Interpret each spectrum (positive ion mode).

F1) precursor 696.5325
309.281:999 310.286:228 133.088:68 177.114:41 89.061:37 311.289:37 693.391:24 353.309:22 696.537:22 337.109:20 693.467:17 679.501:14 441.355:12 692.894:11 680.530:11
[M+NH4]+ of C36H70O11; a weak lead is CCCCCCCCC=CCCCCCCCC(=O)OCCOCCOCCOCCOCCOCCOCCOCCOCCO or something close to it. Observed at 509 s.
Chance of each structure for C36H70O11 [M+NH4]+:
  CCCCCCCCC=CCCCCCCCC(=O)OCCOCCOCCOCCOCCOCCOCCOCCOCCO (56%)
  other (44%)
Peak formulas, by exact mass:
  133.088 C6H13O3+
  177.114 C8H17O4+
  309.281 C20H37O2+

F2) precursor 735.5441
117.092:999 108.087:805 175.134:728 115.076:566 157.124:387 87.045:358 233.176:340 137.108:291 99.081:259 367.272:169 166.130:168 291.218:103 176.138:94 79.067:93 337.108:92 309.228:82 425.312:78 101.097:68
Best ion formula, uncertain: C42H76N2O6P+. A better scan would help confirm this. Observed at 566 s.
Peak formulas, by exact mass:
  87.045 C4H7O2+
  99.081 C6H11O+
  101.097 C6H13O+
  115.076 C6H11O2+
  117.092 C6H13O2+
  157.124 C9H17O2+

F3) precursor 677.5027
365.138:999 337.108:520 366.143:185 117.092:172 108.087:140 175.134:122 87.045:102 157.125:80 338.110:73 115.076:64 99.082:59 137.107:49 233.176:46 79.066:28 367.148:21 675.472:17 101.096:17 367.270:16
Best ion formula, uncertain: C37H70N2NaO7+. A better scan would help confirm this. Observed at 542 s.

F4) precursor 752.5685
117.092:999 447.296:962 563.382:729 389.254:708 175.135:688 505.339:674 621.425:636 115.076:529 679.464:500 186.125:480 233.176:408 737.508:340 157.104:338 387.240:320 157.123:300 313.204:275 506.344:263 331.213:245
Formula candidates: C43H78NO9+ (91% of fragment height). Observed at 569 s.

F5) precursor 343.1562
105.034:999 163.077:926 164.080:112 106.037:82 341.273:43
Tentatively Di(propylene glycol) dibenzoate, CC(COCC(C)OC(=O)c1ccccc1)OC(=O)c1ccccc1 (C20H22O5, [M+H]+). Observed at 521 s.
Chance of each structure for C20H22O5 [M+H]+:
  Di(propylene glycol) dibenzoate, CC(COCC(C)OC(=O)c1ccccc1)OC(=O)c1ccccc1 (61%)
  2-(2-benzoyloxypropoxy)propyl benzoate, CC(COC(=O)c1ccccc1)OCC(C)OC(=O)c1ccccc1 (11%)
  3-(3-benzoyloxypropoxy)propyl benzoate, O=C(OCCCOCCCOC(=O)c1ccccc1)c1ccccc1 (10%)
  2-(1-benzoyloxypropan-2-yloxy)propyl benzoate, CC(COC(=O)c1ccccc1)OC(C)COC(=O)c1ccccc1 (9%)
  other (9%)
Peak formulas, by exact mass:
  105.034 C7H5O+
  163.077 C10H11O2+

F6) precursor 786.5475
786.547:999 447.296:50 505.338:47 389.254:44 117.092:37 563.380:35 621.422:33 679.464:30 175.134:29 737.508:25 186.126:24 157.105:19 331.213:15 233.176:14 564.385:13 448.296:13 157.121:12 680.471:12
Best ion formula, uncertain: C44H78NNaO7P+. Another ion of the same compound would help confirm this. Observed at 577 s.
Peak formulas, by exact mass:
  117.092 C6H13O2+
  157.121 C9H17O2+
  175.134 C9H19O3+
  186.126 C11H17NNa+
  233.176 C12H25O4+
  786.547 precursor

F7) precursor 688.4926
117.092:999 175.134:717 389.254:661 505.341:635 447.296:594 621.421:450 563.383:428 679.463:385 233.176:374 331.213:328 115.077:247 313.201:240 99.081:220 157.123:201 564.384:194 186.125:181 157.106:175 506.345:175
Best ion formula, uncertain: C37H70NO10+. Another ion of the same compound would help confirm this. Observed at 541 s.
Peak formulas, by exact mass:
  99.081 C6H11O+
  115.077 C6H11O2+
  117.092 C6H13O2+
  157.123 C9H17O2+
  175.134 C9H19O3+
  233.176 C12H25O4+
  313.201 C17H29O5+
  331.213 C17H31O6+
  389.254 C20H37O7+
  447.296 C23H43O8+
  505.341 C26H49O9+
  563.383 C29H55O10+

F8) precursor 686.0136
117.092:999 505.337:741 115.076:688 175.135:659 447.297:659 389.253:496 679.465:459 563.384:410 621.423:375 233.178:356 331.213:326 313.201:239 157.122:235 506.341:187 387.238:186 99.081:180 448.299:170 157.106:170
Unassigned. Observed at 544 s.

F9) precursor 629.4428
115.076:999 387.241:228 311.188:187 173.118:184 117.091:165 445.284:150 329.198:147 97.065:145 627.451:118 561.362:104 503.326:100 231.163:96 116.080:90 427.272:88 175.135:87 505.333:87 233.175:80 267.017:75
Best ion formula, uncertain: C36H62NaO7+. A better scan would help confirm this. Observed at 524 s.
Peak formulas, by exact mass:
  97.065 C6H9O+
  115.076 C6H11O2+
  117.091 C6H13O2+
  173.118 C9H17O3+
  175.135 C9H19O3+
  233.175 C12H25O4+
  311.188 C17H27O5+
  329.198 C17H29O6+

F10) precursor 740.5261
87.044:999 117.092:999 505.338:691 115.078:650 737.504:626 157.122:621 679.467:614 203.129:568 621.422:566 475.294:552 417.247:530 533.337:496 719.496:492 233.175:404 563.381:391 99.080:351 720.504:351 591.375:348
Best ion formula, uncertain: C39H76NNaO8P+. Another ion of the same compound would help confirm this. Observed at 574 s.

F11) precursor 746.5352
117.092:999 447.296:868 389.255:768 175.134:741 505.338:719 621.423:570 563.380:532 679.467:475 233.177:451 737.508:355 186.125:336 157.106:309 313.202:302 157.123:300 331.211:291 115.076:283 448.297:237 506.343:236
Formula candidates: C47H72NO6+ (91% of fragment height). Observed at 566 s.

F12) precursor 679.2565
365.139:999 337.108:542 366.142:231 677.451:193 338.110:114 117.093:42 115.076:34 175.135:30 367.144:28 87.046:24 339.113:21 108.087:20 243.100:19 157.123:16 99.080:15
Formula candidates: C31H44NaO15+ (87% of fragment height); C28H43N2O17+ (87% of fragment height). Observed at 548 s.

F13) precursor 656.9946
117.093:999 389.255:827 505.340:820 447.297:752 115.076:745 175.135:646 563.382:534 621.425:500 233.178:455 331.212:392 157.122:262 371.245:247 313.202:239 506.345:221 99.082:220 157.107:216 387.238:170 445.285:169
By mass alone: 99.082 C6H11O+. Observed at 532 s.

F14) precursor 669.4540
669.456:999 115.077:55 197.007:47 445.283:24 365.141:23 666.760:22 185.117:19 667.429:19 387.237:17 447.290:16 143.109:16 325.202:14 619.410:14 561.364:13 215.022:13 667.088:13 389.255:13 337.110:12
Best ion formula, uncertain: C35H67NaO8P+. Another ion of the same compound would help confirm this. Observed at 537 s.

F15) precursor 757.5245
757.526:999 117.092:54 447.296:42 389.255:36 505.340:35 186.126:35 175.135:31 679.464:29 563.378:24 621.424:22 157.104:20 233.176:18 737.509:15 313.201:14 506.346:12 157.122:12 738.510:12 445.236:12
Best ion formula, uncertain: C42H75N2NaO6P+. Another ion of the same compound would help confirm this. Observed at 563 s.
Peak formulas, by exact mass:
  117.092 C6H13O2+
  157.122 C9H17O2+
  757.526 precursor

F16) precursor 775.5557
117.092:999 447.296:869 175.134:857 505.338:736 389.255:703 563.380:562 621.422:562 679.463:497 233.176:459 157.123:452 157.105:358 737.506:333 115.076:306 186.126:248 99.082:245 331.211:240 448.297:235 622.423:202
No confident match or formula. Observed at 577 s.

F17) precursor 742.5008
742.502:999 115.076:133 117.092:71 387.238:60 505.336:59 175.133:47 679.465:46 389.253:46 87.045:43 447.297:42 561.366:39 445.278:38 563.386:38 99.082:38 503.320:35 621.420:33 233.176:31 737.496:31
By mass alone: 99.082 C6H11O+, 87.045 C4H7O2+. Formula candidates: C40H73NO9P+ (92% of fragment height). Observed at 572 s.

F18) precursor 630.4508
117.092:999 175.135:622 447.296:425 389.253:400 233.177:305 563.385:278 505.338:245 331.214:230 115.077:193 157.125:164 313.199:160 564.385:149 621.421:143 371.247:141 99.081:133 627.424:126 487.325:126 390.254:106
Best ion formula, uncertain: C32H65NNaO9+. Another ion of the same compound would help confirm this. Observed at 515 s.
Peak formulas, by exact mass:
  99.081 C6H11O+
  115.077 C6H11O2+
  117.092 C6H13O2+
  157.125 C9H17O2+
  175.135 C9H19O3+
  233.177 C12H25O4+
  331.214 C17H31O6+
  487.325 C24H48NaO8+

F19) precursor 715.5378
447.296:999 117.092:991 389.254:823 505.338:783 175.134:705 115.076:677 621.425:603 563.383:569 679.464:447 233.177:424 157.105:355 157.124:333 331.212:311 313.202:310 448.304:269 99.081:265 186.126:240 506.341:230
Formula candidates: C40H75O10+ (85% of fragment height). Observed at 556 s.

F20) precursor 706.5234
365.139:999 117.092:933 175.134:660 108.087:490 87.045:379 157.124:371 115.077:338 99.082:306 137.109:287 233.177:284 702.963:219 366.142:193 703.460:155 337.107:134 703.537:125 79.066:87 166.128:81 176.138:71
By mass alone: 137.109 C8H13N2+, 87.045 C4H7O2+. Observed at 553 s.

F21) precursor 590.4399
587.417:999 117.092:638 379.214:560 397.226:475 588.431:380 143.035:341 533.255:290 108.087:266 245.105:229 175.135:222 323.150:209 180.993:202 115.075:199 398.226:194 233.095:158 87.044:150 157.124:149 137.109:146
By mass alone: 157.124 C9H17O2+, 137.109 C8H13N2+, 87.044 C4H7O2+. Observed at 502 s.

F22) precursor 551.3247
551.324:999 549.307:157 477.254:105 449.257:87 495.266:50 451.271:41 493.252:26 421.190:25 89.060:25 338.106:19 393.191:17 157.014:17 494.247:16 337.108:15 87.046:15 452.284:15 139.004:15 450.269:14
C33H44FN2O4+; most likely C33H43FN2O4 as [M+H]+. No structure assigned. A better scan would help confirm this. Observed at 506 s.
Chance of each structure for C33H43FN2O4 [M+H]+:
  Cc1nc2c(cc(C3CCC(C)(C)CC3)n2C)c(-c2cc(F)c3c(c2C)CCCO3)c1C(OC(C)(C)C)C(=O)O (27%)
  other (73%)
Peak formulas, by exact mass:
  393.191 C25H26FO3+
  421.190 C25H26FN2O3+
  477.254 C29H34FN2O3+
  493.252 C29H34FN2O4+
  495.266 C29H36FN2O4+
  551.324 precursor

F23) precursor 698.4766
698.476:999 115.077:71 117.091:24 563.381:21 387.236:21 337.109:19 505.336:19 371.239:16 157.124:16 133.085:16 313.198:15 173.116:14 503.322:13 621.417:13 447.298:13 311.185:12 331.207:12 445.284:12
A weak lead: PC 30:4, C38H68NO8P, [M+H]+. A better scan would help confirm this. Observed at 550 s.
Peak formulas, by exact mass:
  115.077 C6H11O2+
  117.091 C6H13O2+
  157.124 C9H17O2+
  173.116 C9H17O3+
  311.185 C17H27O5+
  313.198 C24H25+
  505.336 C26H50O7P+
  698.476 precursor

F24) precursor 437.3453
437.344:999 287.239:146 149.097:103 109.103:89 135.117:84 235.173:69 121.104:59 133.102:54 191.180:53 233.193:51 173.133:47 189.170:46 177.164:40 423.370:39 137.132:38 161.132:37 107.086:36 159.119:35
Composition C30H45O2+; not identified further. A better scan would help confirm this. Observed at 537 s.
Chance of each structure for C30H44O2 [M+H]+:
  CC1CCC2(C)CCC3(C)C(=CC(=O)C4C5(C)C=CC(=O)C(C)(C)C5CCC43C)C2C1C (in silico) (8%)
  CC1(C)CCC2(C)CCC3(C)C(=CC(=O)C4C5(C)C=CC(=O)C(C)(C)C5CCC43C)C2C1 (in silico) (5%)
  other (87%)
Peak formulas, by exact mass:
  107.086 C8H11+
  109.103 C8H13+
  133.102 C10H13+
  135.117 C10H15+
  137.132 C10H17+
  149.097 C10H13O+
  159.119 C12H15+
  161.132 C12H17+
  173.133 C13H17+
  177.164 C13H21+
  191.180 C14H23+
  233.193 C16H25O+
  287.239 C20H31O+
  437.344 precursor

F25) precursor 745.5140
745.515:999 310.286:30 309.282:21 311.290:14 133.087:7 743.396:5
Best ion formula, uncertain: C38H74NaO12+. Another ion of the same compound would help confirm this. Observed at 507 s.
Peak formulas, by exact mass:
  133.087 C6H13O3+
  309.282 C20H37O2+
  745.515 precursor

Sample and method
Species: Homo sapiens
Instrument: maXis
Preparation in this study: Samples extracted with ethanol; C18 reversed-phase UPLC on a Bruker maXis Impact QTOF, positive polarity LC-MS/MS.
Sample metadata: material: oral cavity swab; method: C18 RP-UPLC maXis Impact positive mode; clinical group: healthy late preterm infant
Keywords: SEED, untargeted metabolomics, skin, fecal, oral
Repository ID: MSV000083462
